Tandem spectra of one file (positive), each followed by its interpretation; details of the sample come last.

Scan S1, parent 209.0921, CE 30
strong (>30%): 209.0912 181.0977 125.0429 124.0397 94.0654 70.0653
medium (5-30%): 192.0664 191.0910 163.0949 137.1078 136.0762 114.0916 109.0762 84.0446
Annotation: C10H13N2O3+; most likely C10H12N2O3 as [M+H]+. No structure assigned. This scan alone may not settle the call.
Peak assignments: 209.0912: C10H13N2O3+ (precursor); 192.0664: C10H10NO3+ (NH3 lost); 181.0977: C9H13N2O2+ (CO lost); 137.1078: C8H13N2+ (C2O3 lost); 136.0762: C8H10NO+ (C2H3NO2 lost); 124.0397: C6H6NO2+ (C4H7NO lost); 109.0762: C6H9N2+; 94.0654: C6H8N+; 84.0446: C4H6NO+; 70.0653: C4H8N+

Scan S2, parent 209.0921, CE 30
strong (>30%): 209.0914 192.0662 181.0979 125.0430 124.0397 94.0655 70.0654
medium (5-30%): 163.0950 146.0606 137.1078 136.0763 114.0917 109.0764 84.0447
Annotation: C10H13N2O3+; most likely C10H12N2O3 as [M+H]+. No structure assigned. This scan alone may not settle the call.
Peak assignments: 209.0914: C10H13N2O3+ (precursor); 192.0662: C10H10NO3+ (NH3 lost); 181.0979: C9H13N2O2+ (CO lost); 146.0606: C9H8NO+ (CH5NO2 lost); 137.1078: C8H13N2+ (C2O3 lost); 136.0763: C8H10NO+ (C2H3NO2 lost); 124.0397: C6H6NO2+ (C4H7NO lost); 109.0764: C6H9N2+; 94.0655: C6H8N+; 84.0447: C4H6NO+; 70.0654: C4H8N+

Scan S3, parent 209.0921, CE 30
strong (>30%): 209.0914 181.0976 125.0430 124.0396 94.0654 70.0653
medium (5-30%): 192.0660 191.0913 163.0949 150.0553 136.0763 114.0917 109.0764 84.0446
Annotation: C10H13N2O3+; most likely C10H12N2O3 as [M+H]+. No structure assigned. This scan alone may not settle the call.
Peak assignments: 209.0914: C10H13N2O3+ (precursor); 192.0660: C10H10NO3+ (NH3 lost); 181.0976: C9H13N2O2+ (CO lost); 150.0553: C8H8NO2+ (C2H5NO lost); 136.0763: C8H10NO+ (C2H3NO2 lost); 124.0396: C6H6NO2+ (C4H7NO lost); 109.0764: C6H9N2+; 94.0654: C6H8N+; 84.0446: C4H6NO+; 70.0653: C4H8N+

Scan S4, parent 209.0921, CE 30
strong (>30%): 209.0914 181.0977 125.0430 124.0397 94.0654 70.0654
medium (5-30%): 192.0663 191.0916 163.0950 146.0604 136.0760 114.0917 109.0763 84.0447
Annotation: C10H13N2O3+; most likely C10H12N2O3 as [M+H]+. No structure assigned. This scan alone may not settle the call.
Peak assignments: 209.0914: C10H13N2O3+ (precursor); 192.0663: C10H10NO3+ (NH3 lost); 181.0977: C9H13N2O2+ (CO lost); 146.0604: C9H8NO+ (CH5NO2 lost); 136.0760: C8H10NO+ (C2H3NO2 lost); 124.0397: C6H6NO2+ (C4H7NO lost); 109.0763: C6H9N2+; 94.0654: C6H8N+; 84.0447: C4H6NO+; 70.0654: C4H8N+

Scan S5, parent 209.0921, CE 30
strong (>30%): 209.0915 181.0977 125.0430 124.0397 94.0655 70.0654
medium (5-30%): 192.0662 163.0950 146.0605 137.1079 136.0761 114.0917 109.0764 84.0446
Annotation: C10H13N2O3+; most likely C10H12N2O3 as [M+H]+. No structure assigned. This scan alone may not settle the call.
Peak assignments: 209.0915: C10H13N2O3+ (precursor); 192.0662: C10H10NO3+ (NH3 lost); 181.0977: C9H13N2O2+ (CO lost); 146.0605: C9H8NO+ (CH5NO2 lost); 137.1079: C8H13N2+ (C2O3 lost); 136.0761: C8H10NO+ (C2H3NO2 lost); 124.0397: C6H6NO2+ (C4H7NO lost); 109.0764: C6H9N2+; 94.0655: C6H8N+; 84.0446: C4H6NO+; 70.0654: C4H8N+

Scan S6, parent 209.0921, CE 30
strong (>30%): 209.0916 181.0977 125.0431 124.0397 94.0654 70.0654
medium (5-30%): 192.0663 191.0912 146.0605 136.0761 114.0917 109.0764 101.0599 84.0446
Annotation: C10H13N2O3+; most likely C10H12N2O3 as [M+H]+. No structure assigned. This scan alone may not settle the call.
Peak assignments: 209.0916: C10H13N2O3+ (precursor); 192.0663: C10H10NO3+ (NH3 lost); 181.0977: C9H13N2O2+ (CO lost); 146.0605: C9H8NO+ (CH5NO2 lost); 136.0761: C8H10NO+ (C2H3NO2 lost); 124.0397: C6H6NO2+ (C4H7NO lost); 109.0764: C6H9N2+; 101.0599: C5H9O2+; 94.0654: C6H8N+; 84.0446: C4H6NO+; 70.0654: C4H8N+

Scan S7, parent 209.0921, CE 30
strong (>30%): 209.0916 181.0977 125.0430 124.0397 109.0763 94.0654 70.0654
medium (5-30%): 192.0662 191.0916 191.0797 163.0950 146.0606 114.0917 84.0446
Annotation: C10H13N2O3+; most likely C10H12N2O3 as [M+H]+. No structure assigned. This scan alone may not settle the call.
Peak assignments: 209.0916: C10H13N2O3+ (precursor); 192.0662: C10H10NO3+ (NH3 lost); 181.0977: C9H13N2O2+ (CO lost); 146.0606: C9H8NO+ (CH5NO2 lost); 124.0397: C6H6NO2+ (C4H7NO lost); 109.0763: C6H9N2+; 94.0654: C6H8N+; 84.0446: C4H6NO+; 70.0654: C4H8N+

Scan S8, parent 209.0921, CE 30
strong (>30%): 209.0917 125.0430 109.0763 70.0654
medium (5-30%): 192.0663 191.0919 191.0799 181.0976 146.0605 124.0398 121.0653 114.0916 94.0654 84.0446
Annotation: [M+H]+ of C10H12N2O3; a weak lead is Kynurenine, Nc1ccccc1C(=O)CC(N)C(=O)O or something close to it.
Peak assignments: 209.0917: C10H13N2O3+ (precursor); 192.0663: C10H10NO3+ (NH3 lost); 181.0976: C9H13N2O2+ (CO lost); 146.0605: C9H8NO+ (CH5NO2 lost); 124.0398: C6H6NO2+ (C4H7NO lost); 121.0653: C8H9O+ (C2H4N2O2 lost); 109.0763: C6H9N2+; 94.0654: C6H8N+; 84.0446: C4H6NO+; 70.0654: C4H8N+
Chance of each structure for C10H12N2O3 [M+H]+: 18% Kynurenine, Nc1ccccc1C(=O)CC(N)C(=O)O; 82% other

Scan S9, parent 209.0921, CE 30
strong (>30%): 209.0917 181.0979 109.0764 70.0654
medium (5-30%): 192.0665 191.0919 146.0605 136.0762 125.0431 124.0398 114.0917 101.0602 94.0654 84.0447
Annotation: C10H13N2O3+; most likely C10H12N2O3 as [M+H]+. No structure assigned. This scan alone may not settle the call.
Peak assignments: 209.0917: C10H13N2O3+ (precursor); 192.0665: C10H10NO3+ (NH3 lost); 181.0979: C9H13N2O2+ (CO lost); 146.0605: C9H8NO+ (CH5NO2 lost); 136.0762: C8H10NO+ (C2H3NO2 lost); 124.0398: C6H6NO2+ (C4H7NO lost); 109.0764: C6H9N2+; 101.0602: C5H9O2+; 94.0654: C6H8N+; 84.0447: C4H6NO+; 70.0654: C4H8N+

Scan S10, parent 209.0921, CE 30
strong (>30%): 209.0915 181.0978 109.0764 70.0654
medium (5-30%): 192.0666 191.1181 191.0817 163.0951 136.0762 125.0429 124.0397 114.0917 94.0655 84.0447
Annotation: Best ion formula, uncertain: C10H13N2O3+. This scan alone may not settle the call.
Peak assignments: 209.0915: C10H13N2O3+ (precursor); 192.0666: C10H10NO3+ (NH3 lost); 191.0817: C10H11N2O2+ (H2O lost); 181.0978: C9H13N2O2+ (CO lost); 136.0762: C8H10NO+ (C2H3NO2 lost); 124.0397: C6H6NO2+ (C4H7NO lost); 109.0764: C6H9N2+; 94.0655: C6H8N+; 84.0447: C4H6NO+; 70.0654: C4H8N+

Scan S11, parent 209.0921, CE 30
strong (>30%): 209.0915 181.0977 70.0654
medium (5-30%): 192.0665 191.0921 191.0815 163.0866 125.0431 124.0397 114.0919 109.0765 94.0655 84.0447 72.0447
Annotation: C10H13N2O3+; most likely C10H12N2O3 as [M+H]+. No structure assigned. This scan alone may not settle the call.
Peak assignments: 209.0915: C10H13N2O3+ (precursor); 192.0665: C10H10NO3+ (NH3 lost); 181.0977: C9H13N2O2+ (CO lost); 163.0866: C9H11N2O+ (CH2O2 lost); 124.0397: C6H6NO2+ (C4H7NO lost); 109.0765: C6H9N2+; 94.0655: C6H8N+; 84.0447: C4H6NO+; 72.0447: C3H6NO+; 70.0654: C4H8N+

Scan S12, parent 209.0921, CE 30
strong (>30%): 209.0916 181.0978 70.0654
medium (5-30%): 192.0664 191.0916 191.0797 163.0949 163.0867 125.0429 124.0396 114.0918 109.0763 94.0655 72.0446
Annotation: C10H13N2O3+; most likely C10H12N2O3 as [M+H]+. No structure assigned. This scan alone may not settle the call.
Peak assignments: 209.0916: C10H13N2O3+ (precursor); 192.0664: C10H10NO3+ (NH3 lost); 181.0978: C9H13N2O2+ (CO lost); 163.0867: C9H11N2O+ (CH2O2 lost); 124.0396: C6H6NO2+ (C4H7NO lost); 109.0763: C6H9N2+; 94.0655: C6H8N+; 72.0446: C3H6NO+; 70.0654: C4H8N+

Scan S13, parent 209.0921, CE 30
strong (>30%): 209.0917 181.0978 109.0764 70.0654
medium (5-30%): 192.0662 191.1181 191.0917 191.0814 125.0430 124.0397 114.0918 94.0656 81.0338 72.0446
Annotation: C10H13N2O3+; most likely C10H12N2O3 as [M+H]+. No structure assigned. This scan alone may not settle the call.
Peak assignments: 209.0917: C10H13N2O3+ (precursor); 192.0662: C10H10NO3+ (NH3 lost); 181.0978: C9H13N2O2+ (CO lost); 124.0397: C6H6NO2+ (C4H7NO lost); 109.0764: C6H9N2+; 94.0656: C6H8N+; 81.0338: C5H5O+; 72.0446: C3H6NO+; 70.0654: C4H8N+

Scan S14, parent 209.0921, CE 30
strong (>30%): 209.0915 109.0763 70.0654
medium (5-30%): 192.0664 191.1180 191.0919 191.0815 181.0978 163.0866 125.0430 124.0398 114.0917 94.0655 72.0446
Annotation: C10H13N2O3+; most likely C10H12N2O3 as [M+H]+. No structure assigned. This scan alone may not settle the call.
Peak assignments: 209.0915: C10H13N2O3+ (precursor); 192.0664: C10H10NO3+ (NH3 lost); 181.0978: C9H13N2O2+ (CO lost); 163.0866: C9H11N2O+ (CH2O2 lost); 124.0398: C6H6NO2+ (C4H7NO lost); 109.0763: C6H9N2+; 94.0655: C6H8N+; 72.0446: C3H6NO+; 70.0654: C4H8N+

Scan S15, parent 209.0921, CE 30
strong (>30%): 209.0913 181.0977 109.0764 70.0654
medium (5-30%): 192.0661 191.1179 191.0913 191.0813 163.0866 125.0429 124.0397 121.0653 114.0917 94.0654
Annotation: C10H13N2O3+; most likely C10H12N2O3 as [M+H]+. No structure assigned.
Peak assignments: 209.0913: C10H13N2O3+ (precursor); 192.0661: C10H10NO3+ (NH3 lost); 181.0977: C9H13N2O2+ (CO lost); 163.0866: C9H11N2O+ (CH2O2 lost); 124.0397: C6H6NO2+ (C4H7NO lost); 121.0653: C8H9O+ (C2H4N2O2 lost); 109.0764: C6H9N2+; 94.0654: C6H8N+; 70.0654: C4H8N+

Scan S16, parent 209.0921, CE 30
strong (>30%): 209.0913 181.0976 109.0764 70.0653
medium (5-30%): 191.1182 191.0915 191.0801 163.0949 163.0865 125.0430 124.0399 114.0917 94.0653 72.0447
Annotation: C10H13N2O3+; most likely C10H12N2O3 as [M+H]+. No structure assigned. This scan alone may not settle the call.
Peak assignments: 209.0913: C10H13N2O3+ (precursor); 181.0976: C9H13N2O2+ (CO lost); 163.0865: C9H11N2O+ (CH2O2 lost); 124.0399: C6H6NO2+ (C4H7NO lost); 109.0764: C6H9N2+; 94.0653: C6H8N+; 72.0447: C3H6NO+; 70.0653: C4H8N+

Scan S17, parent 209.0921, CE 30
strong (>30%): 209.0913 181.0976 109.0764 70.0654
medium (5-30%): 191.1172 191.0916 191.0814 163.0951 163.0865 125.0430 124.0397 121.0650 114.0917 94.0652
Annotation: C10H13N2O3+; most likely C10H12N2O3 as [M+H]+. No structure assigned. This scan alone may not settle the call.
Peak assignments: 209.0913: C10H13N2O3+ (precursor); 181.0976: C9H13N2O2+ (CO lost); 124.0397: C6H6NO2+ (C4H7NO lost); 121.0650: C8H9O+ (C2H4N2O2 lost); 109.0764: C6H9N2+; 94.0652: C6H8N+; 70.0654: C4H8N+

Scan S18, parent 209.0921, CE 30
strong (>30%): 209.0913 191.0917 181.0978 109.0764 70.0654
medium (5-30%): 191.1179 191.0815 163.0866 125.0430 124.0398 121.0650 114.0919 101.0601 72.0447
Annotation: C10H13N2O3+; most likely C10H12N2O3 as [M+H]+. No structure assigned.
Peak assignments: 209.0913: C10H13N2O3+ (precursor); 181.0978: C9H13N2O2+ (CO lost); 163.0866: C9H11N2O+ (CH2O2 lost); 124.0398: C6H6NO2+ (C4H7NO lost); 121.0650: C8H9O+ (C2H4N2O2 lost); 109.0764: C6H9N2+; 101.0601: C5H9O2+; 72.0447: C3H6NO+; 70.0654: C4H8N+

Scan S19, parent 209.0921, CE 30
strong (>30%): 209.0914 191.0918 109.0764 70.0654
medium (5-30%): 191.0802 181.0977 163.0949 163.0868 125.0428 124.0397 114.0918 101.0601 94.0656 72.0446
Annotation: C10H13N2O3+; most likely C10H12N2O3 as [M+H]+. No structure assigned.
Peak assignments: 209.0914: C10H13N2O3+ (precursor); 181.0977: C9H13N2O2+ (CO lost); 163.0868: C9H11N2O+ (CH2O2 lost); 124.0397: C6H6NO2+ (C4H7NO lost); 109.0764: C6H9N2+; 101.0601: C5H9O2+; 94.0656: C6H8N+; 72.0446: C3H6NO+; 70.0654: C4H8N+

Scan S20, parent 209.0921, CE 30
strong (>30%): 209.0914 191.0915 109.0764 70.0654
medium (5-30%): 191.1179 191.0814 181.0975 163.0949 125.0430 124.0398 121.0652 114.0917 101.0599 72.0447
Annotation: C10H13N2O3+; most likely C10H12N2O3 as [M+H]+. No structure assigned.
Peak assignments: 209.0914: C10H13N2O3+ (precursor); 181.0975: C9H13N2O2+ (CO lost); 124.0398: C6H6NO2+ (C4H7NO lost); 121.0652: C8H9O+ (C2H4N2O2 lost); 109.0764: C6H9N2+; 101.0599: C5H9O2+; 72.0447: C3H6NO+; 70.0654: C4H8N+

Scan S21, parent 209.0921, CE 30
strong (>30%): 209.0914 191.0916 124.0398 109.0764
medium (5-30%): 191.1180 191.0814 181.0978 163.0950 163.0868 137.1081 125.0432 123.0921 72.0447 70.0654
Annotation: C10H13N2O3+; most likely C10H12N2O3 as [M+H]+. No structure assigned. This scan alone may not settle the call.
Peak assignments: 209.0914: C10H13N2O3+ (precursor); 181.0978: C9H13N2O2+ (CO lost); 163.0868: C9H11N2O+ (CH2O2 lost); 137.1081: C8H13N2+ (C2O3 lost); 124.0398: C6H6NO2+ (C4H7NO lost); 123.0921: C7H11N2+ (C3H2O3 lost); 109.0764: C6H9N2+; 72.0447: C3H6NO+; 70.0654: C4H8N+

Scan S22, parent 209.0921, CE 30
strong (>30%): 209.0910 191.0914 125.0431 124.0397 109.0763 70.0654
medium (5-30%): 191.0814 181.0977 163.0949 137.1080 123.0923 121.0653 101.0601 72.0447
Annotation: C10H13N2O3+; most likely C10H12N2O3 as [M+H]+. No structure assigned. This scan alone may not settle the call.
Peak assignments: 209.0910: C10H13N2O3+ (precursor); 181.0977: C9H13N2O2+ (CO lost); 137.1080: C8H13N2+ (C2O3 lost); 124.0397: C6H6NO2+ (C4H7NO lost); 123.0923: C7H11N2+ (C3H2O3 lost); 121.0653: C8H9O+ (C2H4N2O2 lost); 109.0763: C6H9N2+; 101.0601: C5H9O2+; 72.0447: C3H6NO+; 70.0654: C4H8N+

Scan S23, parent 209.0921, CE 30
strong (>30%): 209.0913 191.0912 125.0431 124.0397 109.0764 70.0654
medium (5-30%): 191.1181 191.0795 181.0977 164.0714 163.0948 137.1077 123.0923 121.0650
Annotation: C10H13N2O3+; most likely C10H12N2O3 as [M+H]+. No structure assigned. This scan alone may not settle the call.
Peak assignments: 209.0913: C10H13N2O3+ (precursor); 181.0977: C9H13N2O2+ (CO lost); 164.0714: C9H10NO2+ (CH3NO lost); 137.1077: C8H13N2+ (C2O3 lost); 124.0397: C6H6NO2+ (C4H7NO lost); 123.0923: C7H11N2+ (C3H2O3 lost); 121.0650: C8H9O+ (C2H4N2O2 lost); 109.0764: C6H9N2+; 70.0654: C4H8N+

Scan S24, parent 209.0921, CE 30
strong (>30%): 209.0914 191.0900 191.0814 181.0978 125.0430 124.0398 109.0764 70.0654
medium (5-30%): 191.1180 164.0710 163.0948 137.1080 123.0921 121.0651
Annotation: C10H13N2O3+; most likely C10H12N2O3 as [M+H]+. No structure assigned. This scan alone may not settle the call.
Peak assignments: 209.0914: C10H13N2O3+ (precursor); 181.0978: C9H13N2O2+ (CO lost); 164.0710: C9H10NO2+ (CH3NO lost); 137.1080: C8H13N2+ (C2O3 lost); 124.0398: C6H6NO2+ (C4H7NO lost); 123.0921: C7H11N2+ (C3H2O3 lost); 121.0651: C8H9O+ (C2H4N2O2 lost); 109.0764: C6H9N2+; 70.0654: C4H8N+

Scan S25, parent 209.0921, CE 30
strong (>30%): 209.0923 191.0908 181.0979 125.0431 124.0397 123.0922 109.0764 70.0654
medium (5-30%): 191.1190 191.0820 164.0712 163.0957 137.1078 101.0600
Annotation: C10H13N2O3+; most likely C10H12N2O3 as [M+H]+. No structure assigned. This scan alone may not settle the call.
Peak assignments: 209.0923: C10H13N2O3+ (precursor); 191.0820: C10H11N2O2+ (H2O lost); 181.0979: C9H13N2O2+ (CO lost); 164.0712: C9H10NO2+ (CH3NO lost); 137.1078: C8H13N2+ (C2O3 lost); 124.0397: C6H6NO2+ (C4H7NO lost); 123.0922: C7H11N2+ (C3H2O3 lost); 109.0764: C6H9N2+; 101.0600: C5H9O2+; 70.0654: C4H8N+

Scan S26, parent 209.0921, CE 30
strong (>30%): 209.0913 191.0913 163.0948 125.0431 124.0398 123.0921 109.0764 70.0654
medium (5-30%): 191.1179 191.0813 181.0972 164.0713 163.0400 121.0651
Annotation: C10H13N2O3+; most likely C10H12N2O3 as [M+H]+. No structure assigned. This scan alone may not settle the call.
Peak assignments: 209.0913: C10H13N2O3+ (precursor); 181.0972: C9H13N2O2+ (CO lost); 164.0713: C9H10NO2+ (CH3NO lost); 163.0400: C9H7O3+ (CH6N2 lost); 124.0398: C6H6NO2+ (C4H7NO lost); 123.0921: C7H11N2+ (C3H2O3 lost); 121.0651: C8H9O+ (C2H4N2O2 lost); 109.0764: C6H9N2+; 70.0654: C4H8N+

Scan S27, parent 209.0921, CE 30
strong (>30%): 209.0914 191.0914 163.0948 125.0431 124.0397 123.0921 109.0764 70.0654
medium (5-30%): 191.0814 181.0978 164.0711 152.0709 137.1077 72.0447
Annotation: C10H13N2O3+; most likely C10H12N2O3 as [M+H]+. No structure assigned. This scan alone may not settle the call.
Peak assignments: 209.0914: C10H13N2O3+ (precursor); 181.0978: C9H13N2O2+ (CO lost); 164.0711: C9H10NO2+ (CH3NO lost); 152.0709: C8H10NO2+ (C2H3NO lost); 137.1077: C8H13N2+ (C2O3 lost); 124.0397: C6H6NO2+ (C4H7NO lost); 123.0921: C7H11N2+ (C3H2O3 lost); 109.0764: C6H9N2+; 72.0447: C3H6NO+; 70.0654: C4H8N+

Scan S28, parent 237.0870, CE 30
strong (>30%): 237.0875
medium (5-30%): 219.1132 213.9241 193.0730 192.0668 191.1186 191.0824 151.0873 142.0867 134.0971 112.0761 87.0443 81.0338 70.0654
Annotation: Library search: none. No confident formula. Losses from the precursor: CH3NO to 192.0668, CH2O2 to 191.0824, C3H2O3 to 151.0873. By mass alone: 151.0873 C8H11N2O+, 142.0867 C7H12NO2+, 134.0971 C9H12N+, 112.0761 C6H10NO+, 87.0443 C4H7O2+, 81.0338 C5H5O+, 70.0654 C4H8N+. Often a marker: 70.0654 (proline immonium); isomers are possible.

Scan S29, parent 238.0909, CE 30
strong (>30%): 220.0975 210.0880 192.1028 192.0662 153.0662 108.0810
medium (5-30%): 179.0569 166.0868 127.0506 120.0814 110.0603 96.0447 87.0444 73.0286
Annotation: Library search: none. No confident formula. By mass alone: 127.0506 C5H7N2O2+, 120.0814 C8H10N+, 110.0603 C6H8NO+, 108.0810 C7H10N+, 96.0447 C5H6NO+, 87.0444 C4H7O2+, 73.0286 C3H5O2+. Often a marker: 120.0814 (phenylalanine immonium); isomers are possible.

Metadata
MS platform: Thermo Orbitrap Exploris 480
Sample: extract: 50% methanol, C18 solid phase extraction; material: feces; clinical group: ME/CFS patient; sample source: Fecal sample; chromatography: Reversed phase; CORTECS UPLC T3 (50 x 2.1mm, 1.6um)
Project: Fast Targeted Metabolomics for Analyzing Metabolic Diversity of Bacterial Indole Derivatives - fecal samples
